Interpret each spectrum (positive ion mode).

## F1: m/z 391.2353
[55.0547, 0.323] = C4H7+
[83.0856, 1.000] = C6H11+
[97.1012, 0.520] = C7H13+
[111.0804, 0.489] = C7H11O+
[125.0960, 0.683] = C8H13O+
[175.0965, 0.475] = C8H15O4+
[189.1120, 0.432] = C9H17O4+
[227.1276, 0.302] = C12H19O4+
[245.1380, 0.585] = C12H21O5+
[373.2227, 0.728] = C19H33O7+ loss of H2O
Best ion formula, uncertain: C19H35O8+. Eluted at 3.6 min.

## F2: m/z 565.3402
[83.0857, 0.155] = C6H11+
[126.0913, 0.174] = C7H12NO+
[180.1020, 0.422] = C10H14NO2+
[255.1491, 0.472] = C16H19N2O+
[299.1747, 0.429] = C18H23N2O2+
[300.1826, 0.875]
[422.2439, 0.865] = C25H32N3O3+
[423.2269, 0.285] = C25H31N2O4+
[547.3279, 1.000] = C32H43N4O4+ loss of H2O
[548.3183, 0.257]
Best ion formula, uncertain: C32H45N4O5+. Another ion of the same compound would help confirm this. Estimated probability 0.63. Eluted at 3.6 min.

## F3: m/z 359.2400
[55.0547, 0.550] = C4H7+
[67.0546, 0.202] = C5H7+
[69.0702, 0.272] = C5H9+
[79.0544, 0.407] = C6H7+
[81.0701, 0.346] = C6H9+
[83.0857, 0.459] = C6H11+
[95.0855, 0.253] = C7H11+
[97.1012, 0.896] = C7H13+
[107.0855, 0.523] = C8H11+
[125.0961, 1.000] = C8H13O+
Best ion formula, uncertain: C19H35O6+. This scan alone may not settle the call. Estimated probability 0.63. Eluted at 3.6 min.

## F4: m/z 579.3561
[180.1019, 0.235] = C10H14NO2+
[272.1513, 0.240] = C16H20N2O2+•
[297.1591, 0.679] = C18H21N2O2+
[298.1667, 1.000] = C15H24NO5+
[299.1712, 0.102]
[422.2438, 0.414] = C25H32N3O3+
[423.2503, 0.175] = C27H35O4+
[547.3275, 0.583] = C32H43N4O4+ loss of CH4O
[548.3298, 0.084]
[579.3545, 0.234] = precursor
Best ion formula, uncertain: C33H47N4O5+. Estimated probability 0.63. Eluted at 3.5 min.

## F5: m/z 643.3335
[126.0913, 0.335] = C7H12NO+
[150.0914, 0.215] = C9H12NO+
[166.0863, 0.201] = C9H12NO2+
[180.1019, 0.750] = C10H14NO2+
[181.0494, 0.273] = C9H9O4+
[191.0702, 0.265] = C11H11O3+
[206.0811, 0.195] = C11H12NO3+
[210.1123, 0.368] = C11H16NO3+
[303.1695, 1.000] = C17H23N2O3+
[500.2393, 0.201] = C26H34N3O7+
Likely formula C33H46N4O9 ([M+H]+, ion C33H47N4O9+). This scan alone may not settle the call. Estimated probability 0.76. Eluted at 3.6 min.

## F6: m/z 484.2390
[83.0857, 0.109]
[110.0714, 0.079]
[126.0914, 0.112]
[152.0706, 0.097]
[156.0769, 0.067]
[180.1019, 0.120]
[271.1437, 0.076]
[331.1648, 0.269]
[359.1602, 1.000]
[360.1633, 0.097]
Small ions: 83.0857 C6H11+. No formula scored well. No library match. Eluted at 3.5 min.

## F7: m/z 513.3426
[81.0700, 1.000] = C6H9+
[85.0649, 0.454] = C5H9O+
[93.0699, 0.322] = C7H9+
[95.0855, 0.643] = C7H11+
[99.0805, 0.811] = C6H11O+
[119.0855, 0.309] = C9H11+
[121.1012, 0.300]
[180.1018, 0.504]
[221.0927, 0.367]
[331.1645, 0.502]
Likely formula C28H48O8 ([M+H]+, ion C28H49O8+). Estimated probability 0.75. Eluted at 3.7 min.

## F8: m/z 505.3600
[95.0855, 0.368] = C7H11+
[145.1012, 0.359] = C11H13+
[159.1169, 0.338] = C12H15+
[173.1325, 0.357] = C13H17+
[177.1637, 0.327] = C13H21+
[180.1019, 0.364] = C10H14NO2+
[187.1481, 0.546] = C14H19+
[201.1638, 0.308] = C15H21+
[203.1431, 0.319] = C14H19O+
[205.1588, 1.000] = C14H21O+
Best ion formula, uncertain: C29H49N2O5+. This scan alone may not settle the call. Estimated probability 0.77. Eluted at 3.5 min.
Possible structures for C29H48N2O5 [M+H]+ (probability): 10% CC(CCC(=O)NC(CCCN)C(=O)O)C1CCC2C3C(O)CC4CC(=O)CCC4(C)C3CCC12C (in silico); 90% none of these

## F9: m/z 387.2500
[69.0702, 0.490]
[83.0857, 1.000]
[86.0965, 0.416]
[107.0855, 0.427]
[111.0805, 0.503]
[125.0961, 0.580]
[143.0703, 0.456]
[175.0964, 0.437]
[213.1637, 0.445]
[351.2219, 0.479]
Small ions: 107.0855 C8H11+, 86.0965 C5H12N+, 83.0857 C6H11+, 69.0702 C5H9+. Often a marker: 86.0965 (leucine or isoleucine immonium); isomers are possible. Tentative formulas, best first: C19H35N2O6+ (score 0.10, explains 90%). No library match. Eluted at 3.5 min.

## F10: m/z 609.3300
[124.0757, 0.101] = C7H10NO+
[180.1019, 1.000] = C10H14NO2+
[303.1696, 0.433] = C17H23N2O3+
[317.1493, 0.120] = C17H21N2O4+
Likely formula C33H44N4O7 ([M+H]+, ion C33H45N4O7+). Likely class: Tetrapyrroles and derivatives. Estimated probability 0.87. Eluted at 3.5 min.
Possible structures for C33H44N4O7 [M+H]+ (probability): 30% CCC1=C(C)C(Cc2[nH]c(Cc3[nH]c(CC4NC(=O)C(C)=C4CCO)c(C)c3CCC(=O)O)c(CCC(=O)O)c2C)NC1=O; 4% CC=C1C(=O)NC(Cc2[nH]c(Cc3[nH]c(=CC4NC(=O)C(C)C4CC)c(=CO)c3CCC(=O)O)c(CCC(=O)O)c2C)C1C; 4% CCC1C(=O)NC(Cc2[nH]c(Cc3[nH]c(C=C4NC(=O)C(C)C4CC)c(C)c3CCC(=O)O)c(CCC(=O)O)c2C)C1=CO; 62% none of these

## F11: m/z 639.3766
[180.1019, 0.592] = C10H14NO2+
[301.1539, 0.436] = C17H21N2O3+
[329.1493, 0.131] = C18H21N2O4+
[343.1653, 0.350] = C19H23N2O4+
[344.1731, 1.000] = C19H24N2O4+•
[345.1784, 0.112]
[347.1601, 0.201] = C18H23N2O5+
[468.2492, 0.983] = C26H34N3O5+
[469.2532, 0.114]
[593.3334, 0.688] = C33H45N4O6+ loss of C2H6O
Best ion formula, uncertain: C35H51N4O7+. Likely class: Tetrapyrroles and derivatives. Estimated probability 0.77. Eluted at 3.6 min.

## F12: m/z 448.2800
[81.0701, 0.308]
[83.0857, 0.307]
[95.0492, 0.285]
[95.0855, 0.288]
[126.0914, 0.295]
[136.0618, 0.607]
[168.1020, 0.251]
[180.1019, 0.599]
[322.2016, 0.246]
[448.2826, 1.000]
Small ions: 95.0855 C7H11+, 83.0857 C6H11+, 81.0701 C6H9+. No formula scored well. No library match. Eluted at 3.4 min.

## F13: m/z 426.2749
[55.0547, 0.050] = C4H7+
[83.0856, 0.099] = C6H11+
[122.0963, 0.134] = C8H12N+
[126.0913, 0.096] = C7H12NO+
[180.1018, 0.072] = C10H14NO2+
[300.1825, 0.074]
[301.1902, 0.972] = C18H25N2O2+
[302.1933, 0.064]
[426.2750, 1.000] = precursor
Best ion formula, uncertain: C25H36N3O3+. Estimated probability 0.69. Eluted at 3.5 min.

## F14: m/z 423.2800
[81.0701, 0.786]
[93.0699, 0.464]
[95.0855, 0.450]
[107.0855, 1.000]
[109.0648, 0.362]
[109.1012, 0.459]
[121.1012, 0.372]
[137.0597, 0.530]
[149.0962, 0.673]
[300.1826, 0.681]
Small ions: 109.1012 C8H13+, 107.0855 C8H11+, 95.0855 C7H11+, 93.0699 C7H9+, 81.0701 C6H9+. No formula scored well. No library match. Eluted at 3.7 min.

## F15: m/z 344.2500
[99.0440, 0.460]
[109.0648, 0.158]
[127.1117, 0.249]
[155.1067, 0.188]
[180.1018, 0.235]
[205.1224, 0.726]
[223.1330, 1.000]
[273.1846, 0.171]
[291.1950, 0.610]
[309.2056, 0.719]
No formula scored well. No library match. Eluted at 3.6 min.

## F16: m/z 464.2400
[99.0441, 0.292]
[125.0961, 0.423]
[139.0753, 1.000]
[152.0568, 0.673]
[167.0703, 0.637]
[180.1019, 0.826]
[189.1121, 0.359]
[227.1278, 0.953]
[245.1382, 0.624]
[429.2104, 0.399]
No formula scored well. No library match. Eluted at 3.4 min.

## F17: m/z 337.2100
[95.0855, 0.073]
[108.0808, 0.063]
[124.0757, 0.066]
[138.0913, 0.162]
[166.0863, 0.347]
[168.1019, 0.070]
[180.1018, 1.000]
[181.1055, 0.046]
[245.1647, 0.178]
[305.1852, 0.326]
Mass differences fit CH4O to 305.1852. Small ions: 108.0808 C7H10N+, 95.0855 C7H11+. Tentative formulas, best first: C18H29N2O4+ (score 0.10, explains 89%). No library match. Eluted at 3.5 min.

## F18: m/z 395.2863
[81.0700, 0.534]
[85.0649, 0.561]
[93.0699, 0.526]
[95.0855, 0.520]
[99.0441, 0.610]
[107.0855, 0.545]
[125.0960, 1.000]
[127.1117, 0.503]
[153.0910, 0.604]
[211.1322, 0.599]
Small ions: 107.0855 C8H11+, 95.0855 C7H11+, 93.0699 C7H9+, 81.0700 C6H9+. No formula scored well. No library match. Eluted at 3.6 min.

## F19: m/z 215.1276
[81.0701, 0.196] = C6H9+
[95.0855, 0.230] = C7H11+
[105.0699, 0.260] = C8H9+
[109.1012, 0.393] = C8H13+
[123.0804, 0.770] = C8H11O+ loss of C3H8O3
[133.1012, 0.556]
[151.0755, 0.789] = C9H11O2+ loss of C2H8O2
[151.1118, 0.314] = C10H15O+ loss of CH2O2 + H2O
[182.0833, 0.517]
[191.0885, 1.000]
Likely formula C11H18O4 ([M+H]+, ion C11H19O4+). Estimated probability 0.84. Eluted at 3.5 min.

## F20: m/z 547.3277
[83.0857, 0.088] = C6H11+
[225.1389, 0.081] = C15H17N2+
[271.1436, 0.077] = C16H19N2O2+
[272.1516, 0.324] = C16H20N2O2+•
[297.1591, 0.343] = C18H21N2O2+
[298.1669, 1.000] = C18H22N2O2+•
[299.1711, 0.089]
[422.2437, 0.457] = C25H32N3O3+
[423.2496, 0.093]
[547.3278, 0.548] = precursor
Likely formula C32H42N4O4 ([M+H]+, ion C32H43N4O4+). This scan alone may not settle the call. Estimated probability 0.72. Eluted at 3.5 min.

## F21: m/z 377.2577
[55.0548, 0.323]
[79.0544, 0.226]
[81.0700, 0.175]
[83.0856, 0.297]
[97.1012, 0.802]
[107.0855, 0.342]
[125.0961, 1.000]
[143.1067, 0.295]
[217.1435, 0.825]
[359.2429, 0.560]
Small ions: 107.0855 C8H11+, 97.1012 C7H13+, 83.0856 C6H11+, 81.0700 C6H9+, 79.0544 C6H7+, 55.0548 C4H7+. No formula scored well. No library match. Eluted at 3.6 min.

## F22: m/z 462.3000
[126.0913, 0.065] = C7H12NO+
[138.0913, 0.057] = C8H12NO+
[166.0862, 0.077] = C9H12NO2+
[168.1019, 0.154] = C9H14NO2+
[180.1019, 1.000] = C10H14NO2+
[245.1645, 0.060]
[287.1747, 0.091]
[288.1578, 0.062]
[305.1852, 0.291]
[430.2699, 0.208]
Best ion formula, uncertain: C21H45NNaO8+. Another ion of the same compound would help confirm this. Estimated probability 0.54. Eluted at 3.7 min.

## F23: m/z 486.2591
[152.0706, 0.246] = C8H10NO2+
[166.0862, 0.102] = C9H12NO2+
[168.1019, 0.260] = C9H14NO2+
[180.1018, 1.000] = C10H14NO2+
[194.0811, 0.562] = C10H12NO3+
[293.1853, 0.139] = C16H25N2O3+
[305.1850, 0.072] = C17H25N2O3+
Likely formula C26H35N3O6 ([M+H]+, ion C26H36N3O6+). Estimated probability 0.81. Eluted at 3.6 min.
Possible structures for C26H35N3O6 [M+H]+ (probability): 12% CCC1C(=O)NC(Cc2[nH]c(Cc3[nH]c(C=O)c(C)c3CCC(=O)O)c(CCC(=O)O)c2C)C1C (in silico); 88% none of these

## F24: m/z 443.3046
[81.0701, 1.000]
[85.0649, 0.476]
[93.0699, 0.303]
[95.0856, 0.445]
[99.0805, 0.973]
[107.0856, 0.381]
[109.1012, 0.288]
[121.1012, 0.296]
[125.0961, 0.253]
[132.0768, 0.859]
Small ions: 109.1012 C8H13+, 107.0856 C8H11+, 95.0856 C7H11+, 93.0699 C7H9+, 81.0701 C6H9+. No formula scored well. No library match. Eluted at 3.6 min.

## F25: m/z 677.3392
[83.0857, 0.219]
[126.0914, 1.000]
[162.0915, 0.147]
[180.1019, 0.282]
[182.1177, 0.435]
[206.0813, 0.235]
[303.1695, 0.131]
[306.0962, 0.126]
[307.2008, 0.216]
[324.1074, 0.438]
Small ions: 83.0857 C6H11+. No formula scored well. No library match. Eluted at 3.5 min.

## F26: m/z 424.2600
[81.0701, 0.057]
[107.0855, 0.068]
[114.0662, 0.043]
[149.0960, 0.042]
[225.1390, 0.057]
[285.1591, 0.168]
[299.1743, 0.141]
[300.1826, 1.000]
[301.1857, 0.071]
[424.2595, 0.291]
Small ions: 107.0855 C8H11+, 81.0701 C6H9+. Tentative formulas, best first: C25H34N3O3+ (score 0.24, explains 95%). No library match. Eluted at 3.6 min.

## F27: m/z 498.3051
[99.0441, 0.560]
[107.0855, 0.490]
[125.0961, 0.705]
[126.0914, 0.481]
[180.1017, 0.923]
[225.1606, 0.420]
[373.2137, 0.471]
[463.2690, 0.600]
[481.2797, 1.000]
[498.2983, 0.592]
Mass differences fit NH3 to 481.2797, H2O + NH3 to 463.2690. Tentative formulas, best first: C26H44NO8+ (score 0.77, explains 90%). If C26H44NO8+: main product ions: 481.2797 C26H41O8+, 463.2690 C26H39O7+, 180.1017 C10H14NO2+, 125.0961 C8H13O+, 107.0855 C8H11+, 99.0441 C5H7O2+. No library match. Eluted at 3.5 min.

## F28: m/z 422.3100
[67.0546, 0.222] = C5H7+
[81.0700, 0.214] = C6H9+
[93.0699, 0.155] = C7H9+
[109.1011, 0.353] = C8H13+
[173.1174, 0.306] = C9H17O3+
[227.1276, 0.213] = C12H19O4+
[229.1434, 1.000] = C12H21O4+
[269.1743, 0.434]
[277.2156, 0.172] = C18H29O2+
[351.2532, 0.172] = C21H35O4+ loss of H9NO3
Tentatively the lipid MG 18:1;O3 (C21H40O7, [M+NH4]+). Estimated probability 0.55. Eluted at 3.6 min.

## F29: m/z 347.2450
[67.0546, 0.189] = C5H7+
[81.0700, 0.301] = C6H9+
[95.0855, 0.326] = C7H11+
[107.0855, 0.187] = C8H11+
[109.1012, 0.219] = C8H13+
[121.1012, 0.240]
[133.1011, 0.196]
[180.1019, 0.662]
[275.2002, 0.708] = C18H27O2+ loss of H8O4
[293.2106, 1.000] = C18H29O3+ loss of 3 H2O
Likely formula C18H34O6 ([M+H]+, ion C18H35O6+). Likely class: Fatty Acyls. Estimated probability 0.98. Eluted at 3.7 min.
Possible structures for C18H34O6 [M+H]+ (probability): 30% Phloionic acid, O=C(O)CCCCCCCC(O)C(O)CCCCCCCC(=O)O; 70% none of these

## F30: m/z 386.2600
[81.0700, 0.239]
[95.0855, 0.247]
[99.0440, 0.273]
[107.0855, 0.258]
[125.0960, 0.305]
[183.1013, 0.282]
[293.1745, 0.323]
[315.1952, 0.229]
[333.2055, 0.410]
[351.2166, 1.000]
Small ions: 107.0855 C8H11+, 95.0855 C7H11+, 81.0700 C6H9+. No formula scored well. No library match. Eluted at 3.6 min.

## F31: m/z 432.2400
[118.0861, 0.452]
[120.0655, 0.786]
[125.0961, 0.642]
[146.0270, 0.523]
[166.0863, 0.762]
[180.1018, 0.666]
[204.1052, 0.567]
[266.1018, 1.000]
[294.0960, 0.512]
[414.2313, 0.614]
Mass differences fit H2O to 414.2313. Small ions: 120.0655 C4H10NO3+, 118.0861 C5H12NO2+. Tentative formulas, best first: C21H38NO6S+ (score 0.37, explains 84%). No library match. Eluted at 3.4 min.

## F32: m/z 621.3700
[55.0548, 0.135] = C4H7+
[83.0857, 0.217] = C6H11+
[126.0914, 0.296] = C7H12NO+
[166.0863, 0.115] = C9H12NO2+
[180.1019, 0.454] = C10H14NO2+
[204.1020, 0.295] = C12H14NO2+
[311.1737, 0.110] = C19H23N2O2+
[371.1966, 1.000] = C21H27N2O4+
[496.2807, 0.616] = C28H38N3O5+
[621.3647, 0.681] = precursor
Best ion formula, uncertain: C35H49N4O6+. Estimated probability 0.56. Eluted at 3.6 min.

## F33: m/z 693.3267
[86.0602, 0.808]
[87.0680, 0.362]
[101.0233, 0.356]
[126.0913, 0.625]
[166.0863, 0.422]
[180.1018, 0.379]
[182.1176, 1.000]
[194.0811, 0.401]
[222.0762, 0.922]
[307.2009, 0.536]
Small ions: 101.0233 C4H5O3+, 86.0602 C4H8NO+. No formula scored well. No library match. Eluted at 3.5 min.

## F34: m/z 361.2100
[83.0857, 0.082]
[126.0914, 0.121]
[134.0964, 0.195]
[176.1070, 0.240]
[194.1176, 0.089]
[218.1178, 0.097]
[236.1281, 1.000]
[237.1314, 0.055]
Small ions: 134.0964 C9H12N+, 83.0857 C6H11+. No formula scored well. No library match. Eluted at 3.5 min.

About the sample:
Organism or sample type: Homo sapiens
MS platform: Q Exactive
Clinical group: healthy
Extract: ethanol-water (9:1)
Method: C18 positive ESI, Q Exactive
Material: feces
Title: Amerindians UrbanizationGradient
Tags: feces, urine, skin, urban
